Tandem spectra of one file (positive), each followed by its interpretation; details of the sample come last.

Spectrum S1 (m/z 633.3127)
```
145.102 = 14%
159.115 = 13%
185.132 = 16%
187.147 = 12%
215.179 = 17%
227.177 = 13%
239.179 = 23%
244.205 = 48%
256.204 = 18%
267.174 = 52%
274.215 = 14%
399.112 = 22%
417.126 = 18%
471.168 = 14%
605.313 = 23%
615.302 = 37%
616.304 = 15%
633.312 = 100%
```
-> Neutral losses: H2O to 615.302. Low-mass fragments fit 145.102 C11H13+. Formula: undetermined. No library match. RT = 3.5 min

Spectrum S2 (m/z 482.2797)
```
105.070 = 14% [C8H9+]
184.110 = 9%
186.128 = 4% [C13H16N+]
188.107 = 12% [C12H14NO+]
258.160 = 19% [C15H20N3O+]
259.163 = 5%
272.173 = 4%
277.168 = 8%
279.182 = 4%
303.186 = 4% [C21H23N2+]
318.196 = 6% [C21H24N3+]
333.197 = 7% [C22H25N2O+]
337.188 = 4%
349.213 = 3%
422.259 = 6% [C29H32N3+]
454.285 = 40% [C30H36N3O+]
455.287 = 8%
482.281 = 100% [C31H36N3O2+ precursor]
```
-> Tentative composition C31H36N3O2+. Confidence 0.50. RT = 3.2 min.
Possible structures for C31H35N3O2 [M+H]+ (probability): O=C1C(Cc2ccccc2)NC(=O)C2(CCN(CCc3ccccc3)CC2)N1CCc1ccccc1, p=18%; none of these, p=82%

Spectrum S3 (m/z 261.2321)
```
105.070 = 25% [C8H9+]
115.074 = 3%
130.158 = 7%
153.137 = 3%
157.171 = 6% [C9H21N2+]
184.206 = 8% [C12H26N+]
185.208 = 4%
205.170 = 3% [C13H21N2+]
259.212 = 5%
261.231 = 100% [C17H29N2+ precursor]
```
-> Tentative composition C17H29N2+. A better scan would help confirm this. Confidence 0.80. RT = 3.1 min

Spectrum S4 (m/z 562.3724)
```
104.108 = 26% [C5H14NO+]
105.108 = 7%
132.101 = 8% [C6H14NO2+]
419.182 = 4%
521.161 = 3%
562.372 = 100% [C32H52NO7+ precursor]
```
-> Likely LDGCC 22:6, CCC=CCC=CCC=CCC=CCC=CCC=CCCC(=O)OCC(O)COC(OCC[N+](C)(C)C)C(=O)[O-] or a close isomer (C32H51NO7, [M+H]+). A better scan would help confirm this. Confidence 0.75. RT = 5.3 min.
Possible structures for C32H51NO7 [M+H]+ (probability): LDGCC 22:6, CCC=CCC=CCC=CCC=CCC=CCC=CCCC(=O)OCC(O)COC(OCC[N+](C)(C)C)C(=O)[O-], p=30%; none of these, p=70%

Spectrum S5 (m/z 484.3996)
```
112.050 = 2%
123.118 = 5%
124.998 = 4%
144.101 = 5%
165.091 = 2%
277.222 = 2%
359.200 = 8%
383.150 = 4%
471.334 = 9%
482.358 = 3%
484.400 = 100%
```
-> Low-mass fragments fit 123.118 C9H15+, 112.050 C4H6N3O+. Formula: undetermined. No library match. RT = 5.9 min

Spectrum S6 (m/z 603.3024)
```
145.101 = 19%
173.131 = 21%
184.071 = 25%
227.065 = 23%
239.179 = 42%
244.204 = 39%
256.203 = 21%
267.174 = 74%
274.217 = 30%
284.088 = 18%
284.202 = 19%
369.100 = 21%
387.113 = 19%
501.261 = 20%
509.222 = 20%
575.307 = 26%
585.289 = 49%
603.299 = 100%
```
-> Neutral losses: CO to 575.307. Low-mass fragments fit 145.101 C11H13+. Formula: undetermined. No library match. RT = 3.7 min

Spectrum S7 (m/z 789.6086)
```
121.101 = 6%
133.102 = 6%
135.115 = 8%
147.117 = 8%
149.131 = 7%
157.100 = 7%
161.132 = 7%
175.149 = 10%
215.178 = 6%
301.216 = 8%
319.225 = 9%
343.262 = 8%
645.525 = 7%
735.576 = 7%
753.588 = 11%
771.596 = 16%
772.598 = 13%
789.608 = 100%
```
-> Tentative composition C44H85O11+. RT = 3.4 min

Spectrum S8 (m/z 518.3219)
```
104.108 = 11% [C5H14NO+]
105.109 = 5%
146.982 = 12% [C2H5NaO4P+]
184.074 = 7%
313.275 = 19% [C19H37O3+]
314.274 = 5%
459.246 = 31%
460.254 = 6%
461.250 = 5%
516.262 = 4%
518.321 = 100% [C24H50NNaO7P+ precursor]
```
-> Composition C24H50NNaO7P+; not identified further. Class: Glycerophospholipids. Confidence 1.00. RT = 5.1 min

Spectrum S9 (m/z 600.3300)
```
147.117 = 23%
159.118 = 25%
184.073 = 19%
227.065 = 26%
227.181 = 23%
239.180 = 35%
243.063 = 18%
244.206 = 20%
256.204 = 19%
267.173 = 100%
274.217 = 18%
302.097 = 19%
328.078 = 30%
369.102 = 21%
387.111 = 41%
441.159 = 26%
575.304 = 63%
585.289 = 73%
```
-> Low-mass fragments fit 147.117 C11H15+. Formula: undetermined. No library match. RT = 3.7 min

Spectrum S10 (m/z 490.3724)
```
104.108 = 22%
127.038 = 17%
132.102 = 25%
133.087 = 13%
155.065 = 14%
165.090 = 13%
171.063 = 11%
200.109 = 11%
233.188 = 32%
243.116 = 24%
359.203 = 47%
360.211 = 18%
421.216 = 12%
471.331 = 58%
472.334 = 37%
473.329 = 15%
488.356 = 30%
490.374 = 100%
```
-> Low-mass fragments fit 133.087 C6H13O3+, 132.102 C6H14NO2+. Formula: undetermined. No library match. RT = 5.9 min

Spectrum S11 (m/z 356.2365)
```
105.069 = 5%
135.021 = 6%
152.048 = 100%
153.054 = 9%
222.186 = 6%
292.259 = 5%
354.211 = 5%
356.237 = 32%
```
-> Tentative formulas, best first: C18H34N3O2S+ (score 0.15, explains 61%). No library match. RT = 3.4 min

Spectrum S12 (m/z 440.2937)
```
105.069 = 15%
135.018 = 7%
152.049 = 100%
153.045 = 5%
154.044 = 13% [C6H8N3S+]
438.273 = 5%
440.294 = 71% [C23H42N3O3S+ precursor]
```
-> Tentative composition C23H42N3O3S+. Confidence 0.55. RT = 3.3 min.
Possible structures for C23H41N3O3S [M+H]+ (probability): agelasidine D, CC(=CCCC(=CCS(=O)(=O)CCNC(=N)N)CO)CCC1(C)C(C)=CCCC1C, p=39%; none of these, p=61%

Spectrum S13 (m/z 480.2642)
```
103.056 = 4%
105.070 = 35% [C8H9+]
106.073 = 3%
143.084 = 2%
197.797 = 3%
202.123 = 3% [C13H16NO+]
258.160 = 4% [C15H20N3O+]
273.141 = 3%
319.187 = 3%
330.195 = 5%
331.199 = 5%
376.202 = 34% [C23H26N3O2+]
377.206 = 8%
378.211 = 3%
452.269 = 6% [C30H34N3O+]
454.287 = 8%
456.299 = 5%
480.265 = 100% [C31H34N3O2+ precursor]
```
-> Tentative composition C31H34N3O2+. Confidence 0.51. RT = 3.2 min

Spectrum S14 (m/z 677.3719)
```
169.093 = 5%
259.067 = 6% [C7H15O10+]
515.320 = 15% [C25H48NaO9+]
516.318 = 8%
675.390 = 5%
677.371 = 100% [C31H58NaO14+ precursor]
```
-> Tentative composition C31H58NaO14+. RT = 4.8 min

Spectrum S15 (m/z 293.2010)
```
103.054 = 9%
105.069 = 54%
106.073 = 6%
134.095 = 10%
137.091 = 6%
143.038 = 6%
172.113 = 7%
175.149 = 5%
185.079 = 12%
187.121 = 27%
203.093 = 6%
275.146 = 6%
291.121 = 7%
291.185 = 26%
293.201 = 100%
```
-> Ion C20H25N2+, likely [M+H]+ of C20H24N2; structure open. RT = 3.1 min

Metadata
Species: Cyanobacteria
MS platform: maXis
Title: Cyanobacteria Plate 32 33 34
